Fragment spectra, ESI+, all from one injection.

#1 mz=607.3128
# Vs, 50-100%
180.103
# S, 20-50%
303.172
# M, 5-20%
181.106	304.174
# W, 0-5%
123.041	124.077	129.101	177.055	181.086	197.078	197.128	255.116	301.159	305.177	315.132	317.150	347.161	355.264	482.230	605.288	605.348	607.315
Likely formula C33H42N4O7 ([M+H]+, ion C33H43N4O7+). Likely class: Tetrapyrroles and derivatives. Retention time: 272 s.
Annotated peaks: 607.315: C33H43N4O7+ precursor; 303.172: C17H23N2O3+; 301.159: C22H21O+; 180.103: C10H14NO2+; 124.077: C7H10NO+

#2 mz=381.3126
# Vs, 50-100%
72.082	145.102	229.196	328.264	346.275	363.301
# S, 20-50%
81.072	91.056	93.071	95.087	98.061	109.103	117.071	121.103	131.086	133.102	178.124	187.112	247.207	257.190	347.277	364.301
Likely formula C22H40N2O3 ([M+H]+, ion C22H41N2O3+). This scan alone may not settle the call. Retention time: 273 s.
Annotated peaks: 363.301: C22H39N2O2+ loss of H2O; 346.275: C22H36NO2+ loss of H2O + NH3; 328.264: C22H34NO+ loss of 2 H2O + NH3; 247.207: C17H27O+; 187.112: C13H15O+; 178.124: C11H16NO+; 145.102: C11H13+; 133.102: C10H13+; 131.086: C10H11+; 117.071: C9H9+; 109.103: C8H13+; 98.061: C5H8NO+; 93.071: C7H9+; 91.056: C7H7+

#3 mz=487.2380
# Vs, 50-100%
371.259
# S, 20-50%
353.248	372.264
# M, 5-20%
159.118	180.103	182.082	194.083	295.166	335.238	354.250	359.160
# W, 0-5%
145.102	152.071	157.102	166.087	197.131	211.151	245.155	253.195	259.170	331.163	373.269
Ion formula probably C24H39O8S+. This scan alone may not settle the call. Retention time: 277 s.

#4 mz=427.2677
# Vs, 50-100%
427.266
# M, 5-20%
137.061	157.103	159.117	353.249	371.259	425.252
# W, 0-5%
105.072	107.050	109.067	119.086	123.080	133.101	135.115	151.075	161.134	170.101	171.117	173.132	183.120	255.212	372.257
Fragments with one fitting formula: 171.117 C13H15+, 161.134 C12H17+, 159.117 C12H15+, 157.103 C12H13+, 133.101 C10H13+, 119.086 C9H11+, 107.050 C7H7O+. Retention time: 278 s.

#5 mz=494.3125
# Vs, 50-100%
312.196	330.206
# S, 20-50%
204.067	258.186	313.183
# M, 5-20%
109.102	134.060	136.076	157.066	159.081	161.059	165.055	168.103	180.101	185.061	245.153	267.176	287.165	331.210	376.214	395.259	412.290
Likely formula C27H43NO7 ([M+H]+, ion C27H44NO7+). This scan alone may not settle the call. Retention time: 279 s.
Annotated peaks: 395.259: C26H35O3+ loss of CH9NO4; 376.214: C21H30NO5+; 330.206: C20H28NO3+; 312.196: C17H28O5+•; 287.165: C18H23O3+; 267.176: C19H23O+; 258.186: C17H24NO+; 245.153: C16H21O2+; 204.067: C11H10NO3+; 185.061: C12H9O2+; 168.103: C9H14NO2+; 165.055: C9H9O3+; 159.081: C11H11O+; 157.066: C11H9O+; 136.076: C8H10NO+; 109.102: C8H13+

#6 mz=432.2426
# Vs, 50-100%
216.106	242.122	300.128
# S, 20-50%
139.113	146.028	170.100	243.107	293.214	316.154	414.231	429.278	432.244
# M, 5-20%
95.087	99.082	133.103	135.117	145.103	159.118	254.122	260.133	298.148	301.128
Ion formula probably C21H38NO6S+. This scan alone may not settle the call. Retention time: 280 s.
Annotated peaks: 432.244: C21H38NO6S+ precursor; 414.231: C21H36NO5S+ loss of H2O; 301.128: C18H21O2S+; 300.128: C14H22NO4S+; 298.148: C15H24NO3S+; 293.214: C15H33O3S+; 260.133: C12H22NO3S+; 254.122: C13H20NO2S+; 243.107: C12H19O3S+; 242.122: C12H20NO2S+; 216.106: C10H18NO2S+; 170.100: C9H16NS+; 146.028: C5H8NO2S+; 145.103: C11H13+; 139.113: C9H15O+; 135.117: C10H15+; 95.087: C7H11+

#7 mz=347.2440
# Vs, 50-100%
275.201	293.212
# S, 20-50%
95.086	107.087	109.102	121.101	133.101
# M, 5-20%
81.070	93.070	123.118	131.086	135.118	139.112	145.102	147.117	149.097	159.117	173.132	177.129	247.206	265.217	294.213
Likely formula C18H34O6 ([M+H]+, ion C18H35O6+). Likely class: Fatty Acyls. Retention time: 282 s.
Annotated peaks: 293.212: C18H29O3+ loss of 3 H2O; 275.201: C18H27O2+ loss of H8O4; 265.217: C17H29O2+ loss of CH6O4; 247.206: C17H27O+; 177.129: C12H17O+; 173.132: C13H17+; 159.117: C12H15+; 149.097: C10H13O+; 147.117: C11H15+; 145.102: C11H13+; 139.112: C9H15O+; 135.118: C10H15+; 133.101: C10H13+; 131.086: C10H11+; 123.118: C9H15+; 121.101: C9H13+; 109.102: C8H13+; 107.087: C8H11+; 95.086: C7H11+; 93.070: C7H9+; 81.070: C6H9+
Candidates for C18H34O6 [M+H]+, with the chance of each: Phloionic acid, O=C(O)CCCCCCCC(O)C(O)CCCCCCCC(=O)O: 0.30; none of these: 0.70

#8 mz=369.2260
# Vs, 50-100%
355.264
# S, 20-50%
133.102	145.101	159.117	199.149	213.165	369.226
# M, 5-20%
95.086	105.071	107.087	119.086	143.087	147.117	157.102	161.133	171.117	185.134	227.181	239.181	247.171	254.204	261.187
Ion formula probably C20H33O6+. This ion alone may not settle the call. Retention time: 282 s.
Annotated peaks: 369.226: C20H33O6+ precursor; 261.187: C17H25O2+; 254.204: C19H26+•; 247.171: C16H23O2+; 239.181: C18H23+; 227.181: C17H23+; 199.149: C15H19+; 185.134: C14H17+; 171.117: C13H15+; 161.133: C12H17+; 159.117: C12H15+; 157.102: C12H13+; 147.117: C11H15+; 145.101: C11H13+; 143.087: C11H11+; 133.102: C10H13+; 119.086: C9H11+; 107.087: C8H11+; 105.071: C8H9+; 95.086: C7H11+

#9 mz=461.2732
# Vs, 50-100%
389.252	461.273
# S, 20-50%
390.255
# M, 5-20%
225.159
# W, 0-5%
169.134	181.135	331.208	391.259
Likely formula C21H42O9 ([M+Na]+, ion C21H42NaO9+). This scan alone may not settle the call. Retention time: 283 s.
Annotated peaks: 461.273: C21H42NaO9+ precursor; 389.252: C18H38NaO7+ loss of C3H4O2
Candidates for C21H42O9 [M+Na]+, with the chance of each: CCCCCCOCCOCCOCCOCCOCCOCCOCCC(=O)O: 0.29; CC(O)COC(C)COC(C)COC(C)COC(C)COC(C)COCCC(=O)O: 0.06; none of these: 0.65

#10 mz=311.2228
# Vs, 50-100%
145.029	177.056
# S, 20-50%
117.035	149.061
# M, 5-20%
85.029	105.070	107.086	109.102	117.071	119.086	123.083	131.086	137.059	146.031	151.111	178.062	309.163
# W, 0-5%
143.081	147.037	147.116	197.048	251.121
The ion is C18H31O4+. This scan alone may not settle the call. Retention time: 284 s.

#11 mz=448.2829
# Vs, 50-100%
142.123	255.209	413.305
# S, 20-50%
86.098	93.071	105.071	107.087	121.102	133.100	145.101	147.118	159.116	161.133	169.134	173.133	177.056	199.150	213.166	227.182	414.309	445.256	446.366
Fragments with one fitting formula: 173.133 C13H17+, 161.133 C12H17+, 147.118 C11H15+, 145.101 C11H13+, 142.123 C8H16NO+, 121.102 C9H13+, 107.087 C8H11+, 93.071 C7H9+, 86.098 C5H12N+. Commonly read as 86.098 (leucine or isoleucine immonium), though other structures fit. Retention time: 289 s.

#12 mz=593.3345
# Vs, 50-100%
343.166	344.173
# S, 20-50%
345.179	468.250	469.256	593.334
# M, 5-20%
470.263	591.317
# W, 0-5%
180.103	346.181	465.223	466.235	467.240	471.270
Likely formula C33H44N4O6 ([M+H]+, ion C33H45N4O6+). Likely class: Tetrapyrroles and derivatives. Retention time: 290 s.
Annotated peaks: 593.334: C33H45N4O6+ precursor; 468.250: C26H34N3O5+; 466.235: C26H32N3O5+; 344.173: C19H24N2O4+•; 343.166: C19H23N2O4+
Candidates for C33H44N4O6 [M+H]+, with the chance of each: CCC1=C(C)C(=O)NC1CC1=NC(=Cc2[nH]c(CC3NC(=O)C(CC)C3C)c(C)c2CCC(=O)O)C(CCC(=O)O)=C1C (in silico): 0.12; CCC=C(C)C(Cc1[nH]c(C=C2N=C(CC3NC(=O)C(C)=C3CC)C(C)=C2CCC(=O)O)c(CCC(=O)O)c1C)NC=O: 0.04; none of these: 0.84

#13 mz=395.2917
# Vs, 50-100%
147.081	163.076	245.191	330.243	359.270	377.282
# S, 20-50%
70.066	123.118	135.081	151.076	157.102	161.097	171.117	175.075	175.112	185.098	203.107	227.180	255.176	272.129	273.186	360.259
Likely formula C22H38N2O4 ([M+H]+, ion C22H39N2O4+). This scan alone may not settle the call. Retention time: 291 s.
Annotated peaks: 377.282: C22H37N2O3+ loss of H2O; 359.270: C22H35N2O2+ loss of 2 H2O; 330.243: C21H32NO2+ loss of CH7NO2; 245.191: C17H25O+; 203.107: C13H15O2+; 185.098: C13H13O+; 175.112: C12H15O+; 175.075: C11H11O2+; 171.117: C13H15+; 163.076: C10H11O2+; 161.097: C11H13O+; 157.102: C12H13+; 151.076: C9H11O2+; 147.081: C10H11O+; 135.081: C9H11O+; 123.118: C9H15+; 70.066: C4H8N+

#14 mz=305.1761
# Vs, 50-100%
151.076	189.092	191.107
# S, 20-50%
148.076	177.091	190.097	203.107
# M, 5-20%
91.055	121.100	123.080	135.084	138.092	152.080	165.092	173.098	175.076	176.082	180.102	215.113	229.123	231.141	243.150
Likely formula C18H24O4 ([M+H]+, ion C18H25O4+). Retention time: 293 s.
Annotated peaks: 229.123: C15H17O2+ loss of C3H8O2; 203.107: C13H15O2+; 191.107: C12H15O2+; 189.092: C12H13O2+; 177.091: C11H13O2+; 175.076: C11H11O2+; 173.098: C12H13O+; 165.092: C10H13O2+; 151.076: C9H11O2+; 123.080: C8H11O+; 91.055: C7H7+
Candidates for C18H24O4 [M+H]+, with the chance of each: CC(=CCCC1(C)CCc2cc(O)c(C)c(C)c2O1)C(=O)O (in silico): 0.17; none of these: 0.83

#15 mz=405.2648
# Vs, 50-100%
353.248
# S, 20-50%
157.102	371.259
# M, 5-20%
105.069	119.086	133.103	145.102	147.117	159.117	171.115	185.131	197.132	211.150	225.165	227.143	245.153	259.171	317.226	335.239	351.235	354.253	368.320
The ion is C24H37O5+. Retention time: 293 s.

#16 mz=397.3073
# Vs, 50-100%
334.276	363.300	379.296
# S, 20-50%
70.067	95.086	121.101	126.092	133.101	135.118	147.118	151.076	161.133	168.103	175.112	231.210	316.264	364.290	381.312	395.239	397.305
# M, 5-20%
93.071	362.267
Ion formula probably C22H41N2O4+. Retention time: 295 s.
Annotated peaks: 397.305: C22H41N2O4+ precursor; 379.296: C22H39N2O3+ loss of H2O; 334.276: C21H36NO2+ loss of CH5NO2; 316.264: C21H34NO+ loss of CH7NO3; 231.210: C17H27+; 175.112: C12H15O+; 168.103: C9H14NO2+; 161.133: C12H17+; 151.076: C9H11O2+; 147.118: C11H15+; 135.118: C10H15+; 133.101: C10H13+; 126.092: C7H12NO+; 121.101: C9H13+; 95.086: C7H11+; 93.071: C7H9+

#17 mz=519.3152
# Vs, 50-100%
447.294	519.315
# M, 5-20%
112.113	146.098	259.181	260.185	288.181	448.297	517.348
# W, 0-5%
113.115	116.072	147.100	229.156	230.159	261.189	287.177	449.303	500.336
Likely formula C24H48O10 ([M+Na]+, ion C24H48NaO10+). Likely class: Carboxylic acids and derivatives. This scan alone may not settle the call. Retention time: 305 s.
Annotated peaks: 519.315: C24H48NaO10+ precursor; 447.294: C21H44NaO8+ loss of C3H4O2
Candidates for C24H48O10 [M+Na]+, with the chance of each: CC(O)COC(C)COC(C)COC(C)COC(C)COC(C)COC(C)COCCC(=O)O: 0.16; CC(O)COC(C)COC(C)COC(C)COC(C)COC(C)COC(C)COC(C)C(=O)O (in silico): 0.03; none of these: 0.81

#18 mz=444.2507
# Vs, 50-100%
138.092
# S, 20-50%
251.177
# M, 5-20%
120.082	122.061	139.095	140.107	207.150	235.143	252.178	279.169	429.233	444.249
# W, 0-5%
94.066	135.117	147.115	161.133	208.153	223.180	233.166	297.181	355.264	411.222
Fragments with one fitting formula: 122.061 C7H8NO+, 120.082 C8H10N+. Retention time: 306 s.

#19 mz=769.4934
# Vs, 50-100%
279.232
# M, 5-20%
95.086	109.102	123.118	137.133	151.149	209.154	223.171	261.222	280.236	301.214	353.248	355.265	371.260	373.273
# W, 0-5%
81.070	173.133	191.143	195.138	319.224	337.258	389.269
Fragments with one fitting formula: 151.149 C11H19+, 137.133 C10H17+, 123.118 C9H15+, 109.102 C8H13+, 95.086 C7H11+. Retention time: 309 s.

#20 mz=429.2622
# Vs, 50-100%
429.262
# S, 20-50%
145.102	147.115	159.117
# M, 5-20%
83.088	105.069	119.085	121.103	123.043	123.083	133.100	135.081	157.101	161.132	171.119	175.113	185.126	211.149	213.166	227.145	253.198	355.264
Ion formula probably C24H38NaO5+. This scan alone may not settle the call. Retention time: 313 s.
Annotated peaks: 429.262: C24H38NaO5+ precursor; 227.145: C16H19O+; 213.166: C16H21+; 211.149: C16H19+; 175.113: C12H15O+; 161.132: C12H17+; 159.117: C12H15+; 145.102: C11H13+; 135.081: C9H11O+; 123.043: C5H8NaO2+; 105.069: C8H9+

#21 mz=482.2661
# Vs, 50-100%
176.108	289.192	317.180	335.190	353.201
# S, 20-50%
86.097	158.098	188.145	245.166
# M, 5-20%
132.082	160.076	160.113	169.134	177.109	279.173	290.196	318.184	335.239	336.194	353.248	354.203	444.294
Fragments with one fitting formula: 160.113 C11H14N+, 132.082 C9H10N+, 86.097 C5H12N+. Commonly read as 86.097 (leucine or isoleucine immonium), though other structures fit. Retention time: 314 s.

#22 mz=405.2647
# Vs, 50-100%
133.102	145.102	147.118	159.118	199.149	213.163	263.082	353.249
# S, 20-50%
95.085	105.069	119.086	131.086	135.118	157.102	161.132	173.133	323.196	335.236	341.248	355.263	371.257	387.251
The ion is C24H37O5+. Likely class: Steroids and steroid derivatives. Retention time: 314 s.
Annotated peaks: 341.248: C23H33O2+ loss of CH2O2 + H2O; 213.163: C16H21+; 199.149: C15H19+; 173.133: C13H17+; 159.118: C12H15+; 157.102: C12H13+; 147.118: C11H15+; 145.102: C11H13+; 135.118: C10H15+; 133.102: C10H13+; 131.086: C10H11+; 119.086: C9H11+; 105.069: C8H9+

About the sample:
Organism: Mus musculus
Mass spectrometer: maXis
Preparation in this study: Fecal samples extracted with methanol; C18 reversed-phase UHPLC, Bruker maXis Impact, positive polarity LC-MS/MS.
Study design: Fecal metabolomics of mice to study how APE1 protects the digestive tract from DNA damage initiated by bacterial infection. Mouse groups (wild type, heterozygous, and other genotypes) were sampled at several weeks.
Material: feces
Method: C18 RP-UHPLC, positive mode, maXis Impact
Extract: methanol
Data set: SEED Mouse Fecal
MassIVE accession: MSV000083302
